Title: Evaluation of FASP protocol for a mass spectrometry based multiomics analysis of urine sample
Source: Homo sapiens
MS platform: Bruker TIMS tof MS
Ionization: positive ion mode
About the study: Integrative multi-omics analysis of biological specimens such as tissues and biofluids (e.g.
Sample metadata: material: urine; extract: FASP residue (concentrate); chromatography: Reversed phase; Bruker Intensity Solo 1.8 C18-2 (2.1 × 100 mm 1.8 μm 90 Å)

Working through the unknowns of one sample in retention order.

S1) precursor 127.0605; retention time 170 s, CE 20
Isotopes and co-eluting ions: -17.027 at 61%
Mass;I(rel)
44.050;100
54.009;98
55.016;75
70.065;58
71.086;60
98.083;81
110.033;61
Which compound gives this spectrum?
Best ion formula, uncertain: C4H7N4O+. Possibly formed in the source. (p = 0.58).
Fragment ions: 44.050 C2H6N+; 110.033 C4H4N3O+

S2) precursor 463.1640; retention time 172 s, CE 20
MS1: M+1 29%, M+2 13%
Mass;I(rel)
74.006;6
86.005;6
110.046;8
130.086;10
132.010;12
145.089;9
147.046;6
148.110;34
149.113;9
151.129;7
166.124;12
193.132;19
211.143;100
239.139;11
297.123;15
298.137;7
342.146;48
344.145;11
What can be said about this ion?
Fragments with one fitting formula: 130.086 C6H12NO2+.

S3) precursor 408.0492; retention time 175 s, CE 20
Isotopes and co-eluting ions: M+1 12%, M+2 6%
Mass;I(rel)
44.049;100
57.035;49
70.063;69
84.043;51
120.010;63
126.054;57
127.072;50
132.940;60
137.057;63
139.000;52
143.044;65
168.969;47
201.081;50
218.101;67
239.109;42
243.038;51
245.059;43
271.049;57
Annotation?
Fragments with one fitting formula: 143.044 C5H7N2O3+, 126.054 C6H8NO2+, 84.043 C4H6NO+. Possible markers: 84.043 (glutamate or glutamine fragment).

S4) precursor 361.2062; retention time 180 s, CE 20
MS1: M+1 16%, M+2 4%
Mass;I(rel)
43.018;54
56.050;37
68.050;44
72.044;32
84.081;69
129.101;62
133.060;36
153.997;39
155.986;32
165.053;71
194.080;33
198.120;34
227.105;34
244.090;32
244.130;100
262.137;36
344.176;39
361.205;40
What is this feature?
Fragments with one fitting formula: 72.044 C3H6NO+, 43.018 C2H3O+.

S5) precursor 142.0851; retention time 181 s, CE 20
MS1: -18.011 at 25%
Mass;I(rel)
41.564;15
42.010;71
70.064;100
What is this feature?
Composition C7H12NO2+; not identified further. Possibly formed in the source. (p = 0.94).
Fragment ions: 70.064 C4H8N+

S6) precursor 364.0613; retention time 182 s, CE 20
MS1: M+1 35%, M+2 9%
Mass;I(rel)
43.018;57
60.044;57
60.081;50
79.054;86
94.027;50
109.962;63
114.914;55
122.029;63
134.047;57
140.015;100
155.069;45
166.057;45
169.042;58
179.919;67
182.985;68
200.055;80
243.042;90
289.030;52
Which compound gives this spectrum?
Mass differences fit C2H5NO2 to 289.030. Fragments with one fitting formula: 155.069 C8H11O3+, 79.054 C6H7+, 60.081 C3H10N+, 60.044 C2H6NO+, 43.018 C2H3O+.

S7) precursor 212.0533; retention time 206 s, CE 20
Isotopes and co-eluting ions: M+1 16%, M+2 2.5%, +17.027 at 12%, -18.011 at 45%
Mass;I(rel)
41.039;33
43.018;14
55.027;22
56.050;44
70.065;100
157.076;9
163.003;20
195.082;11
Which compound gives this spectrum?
Best ion formula, uncertain: C9H10NO5+.

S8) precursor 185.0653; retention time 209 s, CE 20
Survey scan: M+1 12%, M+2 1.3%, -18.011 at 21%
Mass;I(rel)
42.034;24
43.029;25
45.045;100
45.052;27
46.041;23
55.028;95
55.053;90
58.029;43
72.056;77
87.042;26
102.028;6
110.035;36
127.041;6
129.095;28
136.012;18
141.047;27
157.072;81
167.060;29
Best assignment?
Ion C6H9N4O3+, likely [M+H]+ of C6H8N4O3; structure open. A better scan would help confirm this. (p = 0.92).
Fragment ions: 42.034 C2H4N+; 55.028 C2H3N2+; 55.053 C4H7+; 58.029 C2H4NO+; 110.035 C4H4N3O+

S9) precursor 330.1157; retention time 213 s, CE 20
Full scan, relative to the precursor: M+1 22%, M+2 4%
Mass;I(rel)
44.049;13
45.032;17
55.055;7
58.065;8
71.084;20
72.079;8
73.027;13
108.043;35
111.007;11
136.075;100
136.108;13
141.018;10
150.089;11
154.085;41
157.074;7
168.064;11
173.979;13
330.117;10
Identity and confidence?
Mass differences fit C6H10O5 to 168.064, C6H8O6 to 154.085. Fragments with one fitting formula: 168.064 C8H10NO3+, 154.085 C8H12NO2+, 141.018 C6H5O4+, 136.075 C8H10NO+, 111.007 C5H3O3+, 58.065 C3H8N+, 44.049 C2H6N+. Possible markers: 136.075 (tyrosine immonium).

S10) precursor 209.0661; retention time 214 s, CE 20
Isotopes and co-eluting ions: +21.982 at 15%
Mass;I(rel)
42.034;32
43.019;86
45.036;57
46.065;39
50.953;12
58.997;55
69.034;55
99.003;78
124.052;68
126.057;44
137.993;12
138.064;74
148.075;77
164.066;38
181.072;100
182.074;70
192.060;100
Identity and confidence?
Mass differences fit CO to 181.072. Fragments with one fitting formula: 46.065 C2H8N+, 42.034 C2H4N+.

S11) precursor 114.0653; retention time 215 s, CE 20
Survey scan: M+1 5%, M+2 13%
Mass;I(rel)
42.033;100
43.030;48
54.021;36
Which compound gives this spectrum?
Composition C4H8N3O+; not identified further. A better scan would help confirm this. (p = 0.96).
Possible structures for C4H7N3O [M+H]+ (probability): Creatinine, CN1CC(=O)NC1=N (0.24); 5-methyl-2,5-dihydro-1H-1,2,4-triazin-6-one, CC1N=CNNC1=O (0.03); not listed (0.73)
Fragment ions: 42.033 C2H4N+

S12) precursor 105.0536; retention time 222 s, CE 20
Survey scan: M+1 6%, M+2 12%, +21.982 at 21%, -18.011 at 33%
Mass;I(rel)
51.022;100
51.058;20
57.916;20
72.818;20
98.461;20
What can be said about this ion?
Ion C4H9O3+, likely [M+H]+ of C4H8O3; structure open. (p = 0.73).
Possible structures for C4H8O3 [M+H]+ (probability): 3-hydroxybutyric acid, CC(O)CC(=O)O (0.26); Methyl lactate, COC(=O)C(C)O (0.09); Methyl methoxyacetate, COCC(=O)OC (0.08); 1-hydroperoxy-2-methylprop-2-en-1-ol, C=C(C)C(O)OO (0.05); not listed (0.52)
Fragment ions: 51.022 C4H3+

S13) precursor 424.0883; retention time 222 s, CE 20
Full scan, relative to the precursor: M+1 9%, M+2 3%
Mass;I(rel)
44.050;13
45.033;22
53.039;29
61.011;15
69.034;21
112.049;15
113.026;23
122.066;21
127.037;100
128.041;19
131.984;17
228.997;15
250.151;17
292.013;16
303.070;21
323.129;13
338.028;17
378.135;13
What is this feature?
Fragments with one fitting formula: 53.039 C4H5+, 45.033 C2H5O+.

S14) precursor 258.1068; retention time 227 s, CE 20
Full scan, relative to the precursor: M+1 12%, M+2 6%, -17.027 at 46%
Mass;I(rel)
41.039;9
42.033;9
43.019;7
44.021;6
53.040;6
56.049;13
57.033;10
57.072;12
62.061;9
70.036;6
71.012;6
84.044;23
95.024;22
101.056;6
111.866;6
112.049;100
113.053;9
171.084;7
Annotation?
Best ion formula, uncertain: C10H16N3O5+. (p = 0.85).
Fragment ions: 41.039 C3H5+; 42.033 C2H4N+; 56.049 C3H6N+; 57.033 C3H5O+; 71.012 C3H3O2+; 84.044 C4H6NO+; 95.024 C4H3N2O+; 112.049 C4H6N3O+

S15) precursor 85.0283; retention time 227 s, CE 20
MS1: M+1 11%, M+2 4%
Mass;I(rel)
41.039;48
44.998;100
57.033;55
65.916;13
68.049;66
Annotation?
Mass differences fit CO to 57.033, CO2 to 41.039. Fragments with one fitting formula: 57.033 C3H5O+, 41.039 C3H5+.

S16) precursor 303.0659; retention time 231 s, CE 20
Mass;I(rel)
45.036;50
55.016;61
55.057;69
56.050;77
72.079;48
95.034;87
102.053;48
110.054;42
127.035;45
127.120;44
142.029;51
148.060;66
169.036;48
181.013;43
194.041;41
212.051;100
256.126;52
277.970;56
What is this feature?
Mass differences fit C6H8O6 to 127.035. Fragments with one fitting formula: 56.050 C3H6N+.

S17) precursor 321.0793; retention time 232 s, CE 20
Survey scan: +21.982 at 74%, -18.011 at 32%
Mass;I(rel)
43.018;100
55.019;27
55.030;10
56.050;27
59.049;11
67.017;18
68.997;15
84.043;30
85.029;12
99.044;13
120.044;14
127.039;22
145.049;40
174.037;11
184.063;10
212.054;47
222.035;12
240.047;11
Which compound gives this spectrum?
Composition C12H17O10+; not identified further. A better scan would help confirm this. (p = 0.93).
Fragment ions: 43.018 C2H3O+; 59.049 C3H7O+; 67.017 C4H3O+; 68.997 C3HO2+; 85.029 C4H5O2+; 99.044 C5H7O2+; 145.049 C6H9O4+

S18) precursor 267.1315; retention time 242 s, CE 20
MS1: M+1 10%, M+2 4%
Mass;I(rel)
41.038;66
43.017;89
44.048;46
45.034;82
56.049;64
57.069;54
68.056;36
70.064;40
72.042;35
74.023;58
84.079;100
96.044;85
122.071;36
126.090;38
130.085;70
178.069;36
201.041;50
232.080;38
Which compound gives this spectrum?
Fragments with one fitting formula: 130.085 C6H12NO2+, 96.044 C5H6NO+, 74.023 C2H4NO2+, 70.064 C4H8N+, 57.069 C4H9+, 56.049 C3H6N+, 43.017 C2H3O+. Possible markers: 70.064 (proline immonium).

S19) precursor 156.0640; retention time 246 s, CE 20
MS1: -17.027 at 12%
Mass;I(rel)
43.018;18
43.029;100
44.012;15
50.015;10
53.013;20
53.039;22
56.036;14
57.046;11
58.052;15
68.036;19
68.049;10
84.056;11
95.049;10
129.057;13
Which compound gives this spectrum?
Best ion formula, uncertain: C7H10NO3+. Some main peaks are unassigned, so the spectrum may be mixed.

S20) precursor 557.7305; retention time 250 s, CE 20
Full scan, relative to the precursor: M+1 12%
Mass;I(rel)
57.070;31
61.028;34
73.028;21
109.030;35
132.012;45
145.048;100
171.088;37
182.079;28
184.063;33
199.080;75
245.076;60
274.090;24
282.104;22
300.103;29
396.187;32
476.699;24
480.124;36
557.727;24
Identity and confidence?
Fragments with one fitting formula: 145.048 C6H9O4+, 73.028 C3H5O2+, 61.028 C2H5O2+.

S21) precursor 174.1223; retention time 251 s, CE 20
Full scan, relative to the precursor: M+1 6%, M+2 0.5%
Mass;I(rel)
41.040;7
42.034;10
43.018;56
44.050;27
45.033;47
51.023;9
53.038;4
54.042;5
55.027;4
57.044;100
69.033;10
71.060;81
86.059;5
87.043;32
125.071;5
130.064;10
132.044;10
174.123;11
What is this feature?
Composition C7H16N3O2+; not identified further. A better scan would help confirm this. (p = 0.94).
Fragment ions: 42.034 C2H4N+; 43.018 C2H3O+; 44.050 C2H6N+; 45.033 C2H5O+; 51.023 C4H3+; 53.038 C4H5+; 57.044 C2H5N2+; 69.033 C4H5O+; 71.060 C3H7N2+; 86.059 C4H8NO+; 87.043 C4H7O2+; 125.071 C6H9N2O+; 174.123 precursor

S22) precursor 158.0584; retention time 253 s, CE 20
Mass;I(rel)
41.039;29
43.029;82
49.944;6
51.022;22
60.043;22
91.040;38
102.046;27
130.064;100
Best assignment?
Mass differences fit CO to 130.064. Fragments with one fitting formula: 130.064 C9H8N+, 51.022 C4H3+. Possible markers: 130.064 (indole methylene). The spectrum may be mixed.

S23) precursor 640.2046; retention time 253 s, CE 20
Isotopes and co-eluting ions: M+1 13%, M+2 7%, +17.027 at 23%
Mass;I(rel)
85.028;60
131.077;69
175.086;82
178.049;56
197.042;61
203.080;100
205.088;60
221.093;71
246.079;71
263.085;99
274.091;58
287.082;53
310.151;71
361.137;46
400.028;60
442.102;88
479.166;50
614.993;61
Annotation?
Fragments with one fitting formula: 85.028 C4H5O2+.

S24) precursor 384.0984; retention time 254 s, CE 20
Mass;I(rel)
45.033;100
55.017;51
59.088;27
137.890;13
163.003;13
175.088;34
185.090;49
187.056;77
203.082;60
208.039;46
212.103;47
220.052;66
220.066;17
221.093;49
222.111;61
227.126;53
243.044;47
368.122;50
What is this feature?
Tentative formulas, best first: C16H19FN3O5S+, score 0.22. Fragments with one fitting formula: 55.017 C3H3O+, 45.033 C2H5O+.

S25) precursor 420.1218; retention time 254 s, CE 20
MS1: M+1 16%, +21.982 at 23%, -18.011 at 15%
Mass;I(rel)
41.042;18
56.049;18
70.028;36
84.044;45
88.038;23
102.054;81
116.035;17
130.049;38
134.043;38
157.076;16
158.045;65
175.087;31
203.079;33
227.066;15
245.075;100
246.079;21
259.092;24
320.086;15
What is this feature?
Fragments with one fitting formula: 158.045 C7H4N5+, 130.049 C5H8NO3+, 102.054 C4H8NO2+, 88.038 C3H6NO2+, 84.044 C4H6NO+, 70.028 C3H4NO+, 56.049 C3H6N+. Possible markers: 84.044 (glutamate or glutamine fragment).
